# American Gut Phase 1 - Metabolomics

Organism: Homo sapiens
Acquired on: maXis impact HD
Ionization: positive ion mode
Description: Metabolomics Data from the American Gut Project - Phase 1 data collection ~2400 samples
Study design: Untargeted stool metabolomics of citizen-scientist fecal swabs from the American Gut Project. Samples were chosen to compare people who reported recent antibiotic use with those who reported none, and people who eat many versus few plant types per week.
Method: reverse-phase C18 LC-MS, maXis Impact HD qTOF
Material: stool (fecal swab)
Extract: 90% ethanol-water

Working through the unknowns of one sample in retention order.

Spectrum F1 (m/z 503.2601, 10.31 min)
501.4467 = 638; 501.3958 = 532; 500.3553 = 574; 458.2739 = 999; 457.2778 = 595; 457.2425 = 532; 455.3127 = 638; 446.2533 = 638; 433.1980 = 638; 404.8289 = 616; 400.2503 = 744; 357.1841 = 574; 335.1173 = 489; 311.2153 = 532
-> Best ion formula, uncertain: C26H40NaO8+. This scan alone may not settle the call.

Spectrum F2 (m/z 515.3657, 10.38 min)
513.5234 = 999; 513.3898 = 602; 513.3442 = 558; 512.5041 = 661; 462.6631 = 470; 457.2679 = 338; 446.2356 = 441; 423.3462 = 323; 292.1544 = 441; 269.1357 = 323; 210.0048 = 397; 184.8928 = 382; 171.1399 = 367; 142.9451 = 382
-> No confident formula. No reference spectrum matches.

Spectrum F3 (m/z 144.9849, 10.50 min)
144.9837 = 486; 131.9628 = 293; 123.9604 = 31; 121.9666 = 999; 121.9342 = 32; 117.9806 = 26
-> Likely inorganic or metal-containing ion. This scan alone may not settle the call.

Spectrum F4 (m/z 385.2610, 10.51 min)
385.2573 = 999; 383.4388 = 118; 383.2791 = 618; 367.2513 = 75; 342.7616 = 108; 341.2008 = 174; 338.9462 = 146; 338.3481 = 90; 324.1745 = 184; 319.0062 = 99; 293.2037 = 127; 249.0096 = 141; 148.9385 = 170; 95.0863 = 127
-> Neutral losses: H2O to 367.2513. Fragments with one fitting formula: 95.0863 C7H11+. No confident formula. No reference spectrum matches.
